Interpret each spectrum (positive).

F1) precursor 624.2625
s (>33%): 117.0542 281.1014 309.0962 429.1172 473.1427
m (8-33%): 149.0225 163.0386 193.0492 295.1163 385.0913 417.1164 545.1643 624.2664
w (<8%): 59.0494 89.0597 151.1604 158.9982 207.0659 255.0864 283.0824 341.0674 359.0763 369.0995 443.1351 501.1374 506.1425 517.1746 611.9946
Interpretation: Best ion formula, uncertain: C30H42NO13+. This ion alone may not settle the call. (p = 0.69). RT = 13.6 min.
Assigned peaks: m/z 117.0542 C5H9O3+; m/z 149.0225 C8H5O3+; m/z 163.0386 C9H7O3+; m/z 193.0492 C10H9O4+; m/z 255.0864 C12H15O6+; m/z 281.1014 C14H17O6+; m/z 295.1163 C15H19O6+; m/z 309.0962 C15H17O7+; m/z 417.1164 C21H21O9+; m/z 624.2664 C30H42NO13+ (precursor)

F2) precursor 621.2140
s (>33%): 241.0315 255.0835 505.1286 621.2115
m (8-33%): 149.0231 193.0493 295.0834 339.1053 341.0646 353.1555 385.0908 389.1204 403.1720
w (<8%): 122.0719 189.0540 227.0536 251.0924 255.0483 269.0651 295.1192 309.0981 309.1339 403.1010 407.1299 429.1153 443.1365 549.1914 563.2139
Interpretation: Ion C28H38NaO14+, likely [M+Na]+ of C28H38O14; structure open. This scan alone may not settle the call. (p = 0.73). RT = 13.6 min.
Assigned peaks: m/z 149.0231 C8H5O3+; m/z 189.0540 C11H9O3+; m/z 193.0493 C10H9O4+; m/z 227.0536 C10H11O6+; m/z 241.0315 C8H10NaO7+; m/z 255.0483 C11H11O7+; m/z 255.0835 C10H16NaO6+; m/z 269.0651 C12H13O7+; m/z 341.0646 C18H13O7+; m/z 353.1555 C16H26NaO7+; m/z 389.1204 C18H22NaO8+; m/z 403.1010 C20H19O9+; m/z 403.1720 C20H28NaO7+; m/z 407.1299 C18H24NaO9+; m/z 429.1153 C20H22NaO9+; m/z 443.1365 C14H28NaO14+; m/z 549.1914 C25H34NaO12+ (loss of C3H4O2); m/z 621.2115 C28H38NaO14+ (precursor)

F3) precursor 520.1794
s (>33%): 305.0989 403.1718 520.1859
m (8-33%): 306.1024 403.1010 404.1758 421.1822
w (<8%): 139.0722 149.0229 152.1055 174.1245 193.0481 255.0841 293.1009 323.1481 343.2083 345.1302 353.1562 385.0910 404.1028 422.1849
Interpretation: The ion is C25H30NO11+. This scan alone may not settle the call. RT = 13.7 min

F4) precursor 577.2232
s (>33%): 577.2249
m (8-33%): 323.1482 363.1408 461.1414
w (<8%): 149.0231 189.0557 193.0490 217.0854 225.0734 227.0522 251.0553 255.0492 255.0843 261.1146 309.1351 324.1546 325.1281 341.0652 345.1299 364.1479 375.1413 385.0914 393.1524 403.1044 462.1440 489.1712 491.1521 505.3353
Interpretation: Ion C27H38NaO12+, likely [M+Na]+ of C27H38O12; structure open. (p = 0.89). RT = 13.8 min.
Assigned peaks: m/z 149.0231 C8H5O3+; m/z 193.0490 C10H9O4+; m/z 225.0734 C9H14NaO5+; m/z 227.0522 C8H12NaO6+; m/z 251.0553 C12H11O6+; m/z 323.1482 C17H23O6+; m/z 345.1299 C17H22NaO6+; m/z 363.1408 C17H24NaO7+; m/z 375.1413 C18H24NaO7+; m/z 461.1414 C21H26NaO10+; m/z 577.2249 C27H38NaO12+ (precursor)

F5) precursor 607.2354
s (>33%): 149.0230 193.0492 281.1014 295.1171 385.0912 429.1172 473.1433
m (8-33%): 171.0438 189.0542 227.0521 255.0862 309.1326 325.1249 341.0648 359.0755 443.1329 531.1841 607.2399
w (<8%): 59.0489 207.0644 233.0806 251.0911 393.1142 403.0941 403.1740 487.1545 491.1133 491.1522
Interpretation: Tentative formulas, best first: C30H39O13+ 0.87. The first would be C30H38O13 as [M+H]+. If C30H39O13+: fragments: 531.1841 C27H31O11+, 491.1522 C24H27O11+, 473.1433 C24H25O10+, 443.1329 C23H23O9+, 429.1172 C22H21O9+, 403.1740 C22H27O7+, 385.0912 C20H17O8+, 359.0755 C18H15O8+, 341.0648 C18H13O7+, 309.1326 C16H21O6+, 295.1171 C15H19O6+, 281.1014 C14H17O6+, 255.0862 C12H15O6+, 233.0806 C13H13O4+, 193.0492 C10H9O4+, 189.0542 C11H9O3+, 171.0438 C11H7O2+, 149.0230 C8H5O3+, 59.0489 C3H7O+. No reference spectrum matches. RT = 13.6 min

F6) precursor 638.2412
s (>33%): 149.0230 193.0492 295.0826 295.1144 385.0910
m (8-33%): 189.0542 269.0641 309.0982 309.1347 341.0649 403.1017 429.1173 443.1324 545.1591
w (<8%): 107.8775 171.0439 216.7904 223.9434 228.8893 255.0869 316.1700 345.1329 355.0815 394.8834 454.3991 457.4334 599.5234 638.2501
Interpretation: Best ion formula, uncertain: C30H40NO14+. (p = 0.84). RT = 13.7 min.
Assigned peaks: m/z 149.0230 C8H5O3+; m/z 171.0439 C11H7O2+; m/z 189.0542 C11H9O3+; m/z 193.0492 C10H9O4+; m/z 269.0641 C12H13O7+; m/z 295.0826 C17H13NO4+•; m/z 309.0982 C18H15NO4+•; m/z 309.1347 C19H19NO3+•; m/z 341.0649 C18H13O7+; m/z 385.0910 C20H17O8+; m/z 403.1017 C20H19O9+; m/z 429.1173 C22H21O9+; m/z 443.1324 C23H23O9+; m/z 638.2501 C30H40NO14+ (precursor)

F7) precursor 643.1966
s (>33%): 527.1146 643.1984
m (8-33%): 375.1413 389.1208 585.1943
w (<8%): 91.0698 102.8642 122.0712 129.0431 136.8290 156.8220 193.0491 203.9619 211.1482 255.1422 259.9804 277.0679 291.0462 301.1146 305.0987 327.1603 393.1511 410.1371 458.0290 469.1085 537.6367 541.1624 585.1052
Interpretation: Ion C30H36NaO14+, likely [M+Na]+ of C30H36O14; structure open. (p = 0.90). RT = 13.8 min.
Assigned peaks: m/z 193.0491 C10H9O4+; m/z 277.0679 C12H14NaO6+; m/z 291.0462 C12H12NaO7+; m/z 375.1413 C18H24NaO7+; m/z 389.1208 C18H22NaO8+; m/z 469.1085 C22H22NaO10+; m/z 527.1146 C24H24NaO12+; m/z 643.1984 C30H36NaO14+ (precursor)

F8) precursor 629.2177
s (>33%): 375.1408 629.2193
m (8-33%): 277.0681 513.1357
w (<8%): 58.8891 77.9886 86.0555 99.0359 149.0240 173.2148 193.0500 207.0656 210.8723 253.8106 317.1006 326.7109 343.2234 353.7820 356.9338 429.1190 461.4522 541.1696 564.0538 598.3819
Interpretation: Ion C30H38NaO13+, likely [M+Na]+ of C30H38O13; structure open. (p = 0.70). RT = 13.6 min.
Assigned peaks: m/z 277.0681 C12H14NaO6+; m/z 375.1408 C18H24NaO7+; m/z 513.1357 C24H26NaO11+; m/z 541.1696 C28H29O11+ (loss of C2H9NaO2); m/z 629.2193 C30H38NaO13+ (precursor)

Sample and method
Source given for the study: environmental samples
Instrument: LTQ Orbitrap Elite
Sample: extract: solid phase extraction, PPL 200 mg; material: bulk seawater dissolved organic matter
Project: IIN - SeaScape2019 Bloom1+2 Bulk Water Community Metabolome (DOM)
